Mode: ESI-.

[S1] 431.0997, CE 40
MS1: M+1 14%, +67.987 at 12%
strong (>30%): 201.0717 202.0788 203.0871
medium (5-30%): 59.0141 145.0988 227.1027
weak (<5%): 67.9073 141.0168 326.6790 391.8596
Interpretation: Fragments with one fitting formula: 59.0141 C2H3O2-. Retention 7.7 min.

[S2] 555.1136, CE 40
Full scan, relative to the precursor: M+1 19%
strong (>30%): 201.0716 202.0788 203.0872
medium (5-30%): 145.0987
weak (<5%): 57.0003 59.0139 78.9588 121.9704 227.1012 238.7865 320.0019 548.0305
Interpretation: Fragments with one fitting formula: 145.0987 C6H13N2O2-. Tentative formulas, best first: C19H27N2O15S-, score 0.10; C21H24N4O12P-, score 0.09. Retention 7.7 min.

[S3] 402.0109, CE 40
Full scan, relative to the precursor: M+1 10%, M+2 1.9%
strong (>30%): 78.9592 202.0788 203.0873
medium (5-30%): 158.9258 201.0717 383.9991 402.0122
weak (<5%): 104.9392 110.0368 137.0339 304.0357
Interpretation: The ion is C9H14N3O11P2-. Much of the strong signal is not assigned to this ion. Retention 7.7 min.

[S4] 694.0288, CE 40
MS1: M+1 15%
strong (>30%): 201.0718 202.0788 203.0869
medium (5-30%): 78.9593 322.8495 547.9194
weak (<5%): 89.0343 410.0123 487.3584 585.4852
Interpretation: Tentative formulas, best first: C23H21NO22P-, score 0.21. Retention 7.7 min.

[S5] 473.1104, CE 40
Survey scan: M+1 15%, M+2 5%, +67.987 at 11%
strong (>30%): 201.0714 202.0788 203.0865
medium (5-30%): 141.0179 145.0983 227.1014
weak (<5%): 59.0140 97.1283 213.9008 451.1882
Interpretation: Fragments with one fitting formula: 145.0983 C6H13N2O2-. Tentative formulas, best first: C24H17N4O7-, score 0.45. Retention 7.7 min.

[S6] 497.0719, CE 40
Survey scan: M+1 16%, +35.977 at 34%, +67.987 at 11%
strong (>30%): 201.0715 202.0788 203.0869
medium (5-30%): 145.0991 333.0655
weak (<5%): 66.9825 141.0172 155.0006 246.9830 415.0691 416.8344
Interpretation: Probably not a sample metabolite as such: copper adduct ion, CuC18H26O12-. Estimated probability 0.57. Retention 7.7 min.

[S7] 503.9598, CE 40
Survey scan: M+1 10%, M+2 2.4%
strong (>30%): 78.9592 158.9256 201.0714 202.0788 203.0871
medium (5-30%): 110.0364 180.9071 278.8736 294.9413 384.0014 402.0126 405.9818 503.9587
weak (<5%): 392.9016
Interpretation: Best ion formula, uncertain: C9H14N3NaO14P3-. Another ion of the same compound would help confirm this. Retention 7.8 min.

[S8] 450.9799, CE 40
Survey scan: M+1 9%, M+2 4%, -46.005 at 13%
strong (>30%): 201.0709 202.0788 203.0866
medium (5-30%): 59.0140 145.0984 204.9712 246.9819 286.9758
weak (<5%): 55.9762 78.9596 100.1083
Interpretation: Fragments with one fitting formula: 145.0984 C6H13N2O2-, 59.0140 C2H3O2-. Retention 7.8 min.

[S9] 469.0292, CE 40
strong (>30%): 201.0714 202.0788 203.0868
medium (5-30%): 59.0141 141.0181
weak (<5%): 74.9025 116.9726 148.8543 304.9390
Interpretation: Probably not a sample metabolite as such: copper adduct ion, CuC15H20NO12-. Estimated probability 0.63. The spectrum may be mixed. Retention 7.8 min.

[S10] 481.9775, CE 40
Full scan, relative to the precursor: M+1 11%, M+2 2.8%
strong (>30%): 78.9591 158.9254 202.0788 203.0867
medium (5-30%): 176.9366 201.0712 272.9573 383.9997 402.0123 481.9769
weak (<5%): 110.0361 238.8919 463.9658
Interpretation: Neutral losses: H3PO4 to 383.9997. The ion is C9H15N3O14P3-. Much of the strong signal is not assigned to this ion. Retention 7.8 min.

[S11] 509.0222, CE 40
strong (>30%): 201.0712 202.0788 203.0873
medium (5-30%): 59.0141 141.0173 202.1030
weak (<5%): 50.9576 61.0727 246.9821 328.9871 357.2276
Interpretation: Probably not a sample metabolite as such: copper adduct ion, CuC15H18N4O12-. Estimated probability 0.65. The spectrum may be mixed. Retention 7.8 min.

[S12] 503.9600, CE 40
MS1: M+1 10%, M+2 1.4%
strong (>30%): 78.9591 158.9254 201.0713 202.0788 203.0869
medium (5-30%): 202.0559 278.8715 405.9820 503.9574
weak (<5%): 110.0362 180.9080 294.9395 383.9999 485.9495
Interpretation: Best ion formula, uncertain: C9H14N3NaO14P3-. Another ion of the same compound would help confirm this. Retention 7.9 min.

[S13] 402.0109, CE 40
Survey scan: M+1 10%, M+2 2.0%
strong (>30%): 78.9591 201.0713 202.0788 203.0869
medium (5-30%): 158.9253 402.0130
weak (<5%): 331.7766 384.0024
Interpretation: Tentative formulas, best first: C16H18BrClNO4-, score 0.10. Retention 7.9 min.

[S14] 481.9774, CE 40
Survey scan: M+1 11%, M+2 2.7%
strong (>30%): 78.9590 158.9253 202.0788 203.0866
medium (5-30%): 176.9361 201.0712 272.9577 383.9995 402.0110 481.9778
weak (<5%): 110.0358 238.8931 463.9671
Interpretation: The ion is C9H15N3O14P3-. Much of the strong signal is not assigned to this ion. Retention 7.9 min.

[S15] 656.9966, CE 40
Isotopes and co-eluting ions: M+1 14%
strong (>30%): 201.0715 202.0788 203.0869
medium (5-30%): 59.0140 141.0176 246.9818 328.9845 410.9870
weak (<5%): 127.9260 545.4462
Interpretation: Fragments with one fitting formula: 59.0140 C2H3O2-. Tentative formulas, best first: C22H13N2O22-, score 0.31. Retention 7.9 min.

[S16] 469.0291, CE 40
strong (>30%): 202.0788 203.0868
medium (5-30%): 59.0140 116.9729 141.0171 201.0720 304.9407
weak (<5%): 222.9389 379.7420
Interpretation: Probably not a sample metabolite as such: copper adduct ion, CuC15H20NO12-. Estimated probability 0.63. The spectrum may be mixed. Retention 7.9 min.

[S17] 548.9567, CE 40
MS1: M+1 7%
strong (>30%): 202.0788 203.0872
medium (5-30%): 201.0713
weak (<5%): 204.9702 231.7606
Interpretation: Tentative formulas, best first: C17H20BrCl2O11-, score 0.09. Retention 7.9 min.

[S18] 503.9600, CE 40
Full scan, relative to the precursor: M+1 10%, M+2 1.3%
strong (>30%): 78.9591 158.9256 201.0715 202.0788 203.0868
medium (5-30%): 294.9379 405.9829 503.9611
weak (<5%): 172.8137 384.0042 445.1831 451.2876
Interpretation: Neutral losses: H3PO4 to 405.9829. Best ion formula, uncertain: C9H14N3NaO14P3-. Another ion of the same compound would help confirm this. Retention 8.0 min.

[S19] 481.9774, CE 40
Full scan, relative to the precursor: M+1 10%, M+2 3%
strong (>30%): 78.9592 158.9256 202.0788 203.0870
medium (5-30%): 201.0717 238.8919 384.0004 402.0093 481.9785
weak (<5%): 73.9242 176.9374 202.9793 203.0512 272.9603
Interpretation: Neutral losses: H3PO4 to 384.0004. The ion is C9H15N3O14P3-. Much of the strong signal is not assigned to this ion. Retention 8.0 min.

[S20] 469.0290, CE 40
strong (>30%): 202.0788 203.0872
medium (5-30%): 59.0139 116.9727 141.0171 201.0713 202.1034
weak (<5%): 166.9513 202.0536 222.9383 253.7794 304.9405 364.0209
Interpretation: Probably not a sample metabolite as such: copper adduct ion, CuC15H20NO12-. Estimated probability 0.63. The spectrum may be mixed. Retention 8.0 min.

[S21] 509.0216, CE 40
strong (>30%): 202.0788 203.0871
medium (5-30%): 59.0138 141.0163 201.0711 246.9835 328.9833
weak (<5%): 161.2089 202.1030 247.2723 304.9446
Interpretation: Probably not a sample metabolite as such: copper adduct ion, CuC15H18N4O12-. Estimated probability 0.65. The spectrum may be mixed. Retention 8.0 min.

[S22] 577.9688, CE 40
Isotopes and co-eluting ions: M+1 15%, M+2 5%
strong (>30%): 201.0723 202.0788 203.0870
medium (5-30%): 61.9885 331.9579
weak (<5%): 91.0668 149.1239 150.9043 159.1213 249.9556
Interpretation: Tentative formulas, best first: C13H14N3O19P2-, score 0.26. Retention 8.0 min.

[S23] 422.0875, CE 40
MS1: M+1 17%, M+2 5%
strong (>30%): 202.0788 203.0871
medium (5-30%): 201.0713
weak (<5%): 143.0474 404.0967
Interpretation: Tentative formulas, best first: C22H21BrN3O-, score 0.43; C22H16NO8-, score 0.30. Retention 8.0 min.

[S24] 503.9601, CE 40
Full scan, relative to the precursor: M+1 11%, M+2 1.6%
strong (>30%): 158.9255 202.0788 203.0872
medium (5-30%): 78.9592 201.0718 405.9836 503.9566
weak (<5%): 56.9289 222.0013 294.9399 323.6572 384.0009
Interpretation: Neutral losses: H3PO4 to 405.9836. Best ion formula, uncertain: C9H14N3NaO14P3-. Another ion of the same compound would help confirm this. Retention 8.0 min.

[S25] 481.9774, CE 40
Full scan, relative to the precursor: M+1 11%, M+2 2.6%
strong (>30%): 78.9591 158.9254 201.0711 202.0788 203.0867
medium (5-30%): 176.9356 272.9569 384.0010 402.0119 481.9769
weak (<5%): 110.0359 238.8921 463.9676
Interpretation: Neutral losses: H3PO4 to 384.0010. The ion is C9H15N3O14P3-. Much of the strong signal is not assigned to this ion. Retention 8.1 min.

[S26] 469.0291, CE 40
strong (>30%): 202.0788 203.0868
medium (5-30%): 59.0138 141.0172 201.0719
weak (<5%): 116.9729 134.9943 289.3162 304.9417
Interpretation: Probably not a sample metabolite as such: copper adduct ion, CuC15H20NO12-. Estimated probability 0.63. The spectrum may be mixed. Retention 8.1 min.

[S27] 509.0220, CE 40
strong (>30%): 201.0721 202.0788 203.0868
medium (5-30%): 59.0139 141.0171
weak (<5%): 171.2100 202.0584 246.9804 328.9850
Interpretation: Probably not a sample metabolite as such: copper adduct ion, CuC15H18N4O12-. Estimated probability 0.65. The spectrum may be mixed. Retention 8.1 min.

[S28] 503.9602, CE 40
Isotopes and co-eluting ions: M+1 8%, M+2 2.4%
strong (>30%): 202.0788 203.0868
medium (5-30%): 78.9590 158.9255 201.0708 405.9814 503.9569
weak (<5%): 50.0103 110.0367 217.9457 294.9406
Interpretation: Best ion formula, uncertain: C9H14N3NaO14P3-. Another ion of the same compound would help confirm this. Retention 8.1 min.

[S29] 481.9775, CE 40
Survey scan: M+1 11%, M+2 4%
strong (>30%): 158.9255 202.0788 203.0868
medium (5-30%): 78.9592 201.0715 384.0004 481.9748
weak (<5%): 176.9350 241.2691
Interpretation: The ion is C9H15N3O14P3-. Much of the strong signal is not assigned to this ion. Retention 8.2 min.

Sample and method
Mass spectrometer: Thermo Orbitrap Exploris 120
Preparation in this study: Cells extracted with cold 80% methanol, sonicated, dried and reconstituted. HILIC (Z-HILIC) LC with Orbitrap Exploris 120, negative ESI, full scan m/z 70-1050 at 120000 resolution, data-dependent MS2.
This injection: run type: pooled QC; chromatography: HILIC; Atlantis Premier BEH Z-HILIC Column (2.1 × 100 mm, 1.7 μm); material: Tumor cells
Title: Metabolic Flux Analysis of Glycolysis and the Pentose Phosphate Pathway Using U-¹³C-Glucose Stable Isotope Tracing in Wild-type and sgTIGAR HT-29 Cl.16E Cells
